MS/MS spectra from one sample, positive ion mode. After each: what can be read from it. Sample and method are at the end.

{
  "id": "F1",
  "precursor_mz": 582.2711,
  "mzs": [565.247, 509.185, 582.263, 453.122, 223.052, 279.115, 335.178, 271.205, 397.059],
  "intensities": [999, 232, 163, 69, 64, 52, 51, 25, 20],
  "label": ["C29H43O7P2+", "C25H35O7P2+", "", "C21H27O7P2+", "C11H12O3P+", "", "", "", ""]
}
Ion formula probably C29H46NO7P2+. (p = 0.59). It comes off at 285 s.

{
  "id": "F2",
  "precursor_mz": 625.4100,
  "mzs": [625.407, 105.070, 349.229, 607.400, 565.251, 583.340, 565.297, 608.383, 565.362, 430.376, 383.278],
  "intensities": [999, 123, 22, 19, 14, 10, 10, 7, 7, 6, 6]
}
Precursor loses H2O to 607.400. By mass alone: 105.070 C8H9+. Tentative formulas, best first: C39H53N4O3+ (75% of fragment height). It comes off at 299 s.

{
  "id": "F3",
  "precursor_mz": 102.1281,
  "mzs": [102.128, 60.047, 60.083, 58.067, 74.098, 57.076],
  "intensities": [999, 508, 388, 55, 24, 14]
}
Ion formula probably C6H16N+. It comes off at 303 s.

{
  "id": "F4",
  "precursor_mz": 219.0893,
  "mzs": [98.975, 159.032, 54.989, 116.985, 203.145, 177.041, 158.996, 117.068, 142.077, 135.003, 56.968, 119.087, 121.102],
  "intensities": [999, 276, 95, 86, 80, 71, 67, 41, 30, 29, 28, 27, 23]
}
Likely metal adduct ion. (p = 0.71). It comes off at 303 s.

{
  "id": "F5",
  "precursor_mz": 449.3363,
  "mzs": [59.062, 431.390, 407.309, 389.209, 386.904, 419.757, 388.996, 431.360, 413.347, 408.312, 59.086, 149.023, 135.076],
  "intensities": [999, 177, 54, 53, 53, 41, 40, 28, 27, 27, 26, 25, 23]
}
Ion formula probably C26H45N2O4+. A better scan would help confirm this. It comes off at 304 s.

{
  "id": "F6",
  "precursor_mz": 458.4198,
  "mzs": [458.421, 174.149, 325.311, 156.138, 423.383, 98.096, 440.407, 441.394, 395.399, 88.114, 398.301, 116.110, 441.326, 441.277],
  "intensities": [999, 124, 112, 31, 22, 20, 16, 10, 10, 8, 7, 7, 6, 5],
  "label": ["precursor", "C9H20NO2+", "C21H41O2+", "C9H18NO+", "C27H51O3+", "C6H12N+", "C27H54NO3+", "C27H53O4+", "", "", "", "", "", ""]
}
Ion C27H56NO4+, likely [M+H]+ of C27H55NO4; structure open. Likely class: Fatty Acyls. A better scan would help confirm this. (p = 0.83). It comes off at 304 s.

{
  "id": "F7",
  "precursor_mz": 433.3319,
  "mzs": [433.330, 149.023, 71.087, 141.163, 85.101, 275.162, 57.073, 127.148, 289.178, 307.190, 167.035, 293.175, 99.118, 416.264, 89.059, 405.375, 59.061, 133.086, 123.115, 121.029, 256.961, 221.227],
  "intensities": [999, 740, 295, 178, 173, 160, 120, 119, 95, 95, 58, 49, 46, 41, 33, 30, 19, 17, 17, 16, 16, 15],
  "label": ["precursor", "C8H5O3+", "", "C10H21+", "C6H13+", "C17H23O3+", "", "C9H19+", "C18H25O3+", "C18H27O4+", "C8H7O4+", "C17H25O4+", "", "", "", "", "", "", "", "", "", ""]
}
Ion C27H45O4+, likely [M+H]+ of C27H44O4; structure open. Likely class: Benzene and substituted derivatives. (p = 0.99). It comes off at 306 s.
Structure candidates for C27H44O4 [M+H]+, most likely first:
  2-O-decyl 1-O-nonyl benzene-1,2-dicarboxylate, CCCCCCCCCCOC(=O)c1ccccc1C(=O)OCCCCCCCCC 0.30
  CC(C)CCCCCCCOC(=O)c1ccccc1C(=O)OCCCCCCC(C)C 0.03
  CC(CCCOC(=O)c1ccccc1C(=O)OCCC(C)CC(C)(C)C)CC(C)(C)C (in silico) 0.03
  none of these 0.64

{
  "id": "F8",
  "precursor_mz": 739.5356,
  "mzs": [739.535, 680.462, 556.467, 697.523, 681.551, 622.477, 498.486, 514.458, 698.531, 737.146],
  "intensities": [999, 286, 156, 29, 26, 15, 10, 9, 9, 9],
  "label": ["precursor", "C36H68NNaO7P+", "", "C37H75N2NaO6P+", "", "", "", "", "", ""]
}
Likely the lipid SM 34:2;O3 (C39H77N2O7P, [M+Na]+). (p = 0.86). It comes off at 307 s.

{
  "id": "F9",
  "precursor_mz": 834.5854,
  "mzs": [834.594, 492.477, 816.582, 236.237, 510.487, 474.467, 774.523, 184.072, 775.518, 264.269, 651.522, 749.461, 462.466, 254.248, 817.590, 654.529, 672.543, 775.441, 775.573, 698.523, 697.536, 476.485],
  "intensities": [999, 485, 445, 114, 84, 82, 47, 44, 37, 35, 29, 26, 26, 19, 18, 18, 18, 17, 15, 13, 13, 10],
  "label": ["precursor", "C32H62NO2+", "C44H82NO12+", "C16H30N+", "C32H64NO3+", "C32H60NO+", "", "", "C41H75O13+", "C18H34N+", "", "", "C31H60NO+", "", "", "", "", "", "", "", "", ""]
}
A weak lead: Hex2Cer 32:1;O2, C44H83NO13, [M+H]+. (p = 0.57). It comes off at 312 s.

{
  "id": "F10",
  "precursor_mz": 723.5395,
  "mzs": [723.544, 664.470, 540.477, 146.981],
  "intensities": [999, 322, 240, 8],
  "label": ["precursor", "C36H68NNaO6P+", "", ""]
}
A weak lead: SM 34:2;O2, C39H77N2O6P, [M+Na]+. (p = 0.55). It comes off at 315 s.

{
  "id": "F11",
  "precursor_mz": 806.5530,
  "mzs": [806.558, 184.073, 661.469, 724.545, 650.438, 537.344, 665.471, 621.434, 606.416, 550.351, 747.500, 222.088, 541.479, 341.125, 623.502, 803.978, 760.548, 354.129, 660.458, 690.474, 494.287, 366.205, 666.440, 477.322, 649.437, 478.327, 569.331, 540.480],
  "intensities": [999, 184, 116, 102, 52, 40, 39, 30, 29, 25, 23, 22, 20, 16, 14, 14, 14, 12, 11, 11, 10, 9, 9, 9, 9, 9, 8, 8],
  "label": ["precursor", "C5H15NO4P+", "", "C38H79NO9P+", "C33H65NO9P+", "", "C35H70O9P+", "", "", "C27H53NO8P+", "", "C8H17NO4P+", "C33H65O5+", "", "", "", "C41H79NO9P+", "", "C35H67NO8P+", "", "C23H45NO8P+", "", "", "", "", "C24H49NO6P+", "", ""]
}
Ion formula probably C42H81NO11P+. (p = 0.51). It comes off at 323 s.

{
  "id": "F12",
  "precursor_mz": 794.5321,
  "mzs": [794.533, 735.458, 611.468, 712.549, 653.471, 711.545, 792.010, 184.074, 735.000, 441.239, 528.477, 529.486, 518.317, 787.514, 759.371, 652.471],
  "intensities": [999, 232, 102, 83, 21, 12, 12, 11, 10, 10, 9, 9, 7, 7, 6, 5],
  "label": ["precursor", "C39H69NaO9P+", "", "C42H75NNaO6+", "", "", "", "", "", "", "", "", "", "", "", ""]
}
Ion C42H78NNaO9P+, likely [M+Na]+ of C42H78NO9P; structure open. Likely class: Glycerophospholipids. (p = 0.90). It comes off at 335 s.

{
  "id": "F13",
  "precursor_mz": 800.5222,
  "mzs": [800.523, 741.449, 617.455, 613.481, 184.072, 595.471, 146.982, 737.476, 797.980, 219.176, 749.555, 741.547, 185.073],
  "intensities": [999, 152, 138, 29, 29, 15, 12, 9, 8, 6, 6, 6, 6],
  "label": ["precursor", "C41H67NaO8P+", "", "", "", "", "C2H5NaO4P+", "", "", "", "", "", ""]
}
A weak lead: PC 36:6, C44H76NO8P, [M+Na]+. (p = 0.59). It comes off at 335 s.

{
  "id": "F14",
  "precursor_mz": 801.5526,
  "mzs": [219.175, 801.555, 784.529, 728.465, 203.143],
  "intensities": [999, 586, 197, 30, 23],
  "label": ["C15H23O+", "precursor", "C48H70N3O6+", "", ""]
}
Tentatively Irganox 3114, CC(C)(C)c1cc(Cn2c(=O)n(Cc3cc(C(C)(C)C)c(O)c(C(C)(C)C)c3)c(=O)n(Cc3cc(C(C)(C)C)c(O)c(C(C)(C)C)c3)c2=O)cc(C(C)(C)C)c1O (C48H69N3O6, [M+NH4]+). Likely class: Benzene and substituted derivatives. (p = 0.65). It comes off at 338 s.
Structure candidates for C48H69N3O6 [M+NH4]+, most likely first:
  Irganox 3114, CC(C)(C)c1cc(Cn2c(=O)n(Cc3cc(C(C)(C)C)c(O)c(C(C)(C)C)c3)c(=O)n(Cc3cc(C(C)(C)C)c(O)c(C(C)(C)C)c3)c2=O)cc(C(C)(C)C)c1O 0.65
  none of these 0.35

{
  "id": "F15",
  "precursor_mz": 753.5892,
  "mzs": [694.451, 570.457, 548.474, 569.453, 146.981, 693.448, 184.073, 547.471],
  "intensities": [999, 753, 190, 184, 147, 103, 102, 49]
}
Ion formula probably C43H82N2O6P+. It comes off at 343 s.

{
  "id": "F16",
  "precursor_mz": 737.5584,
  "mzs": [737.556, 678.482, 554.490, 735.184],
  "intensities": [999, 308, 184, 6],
  "label": ["precursor", "C37H70NNaO6P+", "", ""]
}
Ion C40H79N2NaO6P+, likely [M+Na]+ of C40H79N2O6P; structure open. (p = 0.96). It comes off at 346 s.

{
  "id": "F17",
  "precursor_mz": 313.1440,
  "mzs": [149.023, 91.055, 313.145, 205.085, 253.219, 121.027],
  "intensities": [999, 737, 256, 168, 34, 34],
  "label": ["C8H5O3+", "C7H7+", "precursor", "C12H13O3+", "", ""]
}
[M+H]+ of C19H20O4; a weak lead is Benzyl butyl phthalate, CCCCOC(=O)c1ccccc1C(=O)OCc1ccccc1 or something close to it. Likely class: Benzene and substituted derivatives. (p = 0.58). It comes off at 347 s.
Structure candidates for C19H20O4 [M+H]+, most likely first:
  Benzyl butyl phthalate, CCCCOC(=O)c1ccccc1C(=O)OCc1ccccc1 0.58
  none of these 0.42

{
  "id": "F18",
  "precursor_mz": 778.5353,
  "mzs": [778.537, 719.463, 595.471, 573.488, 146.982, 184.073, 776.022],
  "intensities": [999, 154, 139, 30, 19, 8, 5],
  "label": ["precursor", "C39H69NaO8P+", "", "", "C2H5NaO4P+", "", ""]
}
Ion formula probably C42H78NNaO8P+. Likely class: Glycerophospholipids. (p = 0.51). It comes off at 350 s.

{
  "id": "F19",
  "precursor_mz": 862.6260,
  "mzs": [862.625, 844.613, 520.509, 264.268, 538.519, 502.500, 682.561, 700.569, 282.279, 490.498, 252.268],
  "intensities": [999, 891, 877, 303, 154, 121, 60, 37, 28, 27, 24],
  "label": ["precursor", "C46H86NO12+", "C34H66NO2+", "C18H34N+", "C34H68NO3+", "C34H64NO+", "C40H76NO7+", "C40H78NO8+", "", "", ""]
}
A weak lead: Hex2Cer 34:1;O2, C46H87NO13, [M+H]+. (p = 0.67). It comes off at 354 s.

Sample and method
Source: Homo sapiens
Study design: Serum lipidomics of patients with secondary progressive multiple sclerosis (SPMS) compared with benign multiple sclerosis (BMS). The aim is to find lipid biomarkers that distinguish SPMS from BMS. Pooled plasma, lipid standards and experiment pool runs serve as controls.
Preparation in this study: Serum lipid extraction.
Method: LC-QTOF positive mode
Material: serum
Clinical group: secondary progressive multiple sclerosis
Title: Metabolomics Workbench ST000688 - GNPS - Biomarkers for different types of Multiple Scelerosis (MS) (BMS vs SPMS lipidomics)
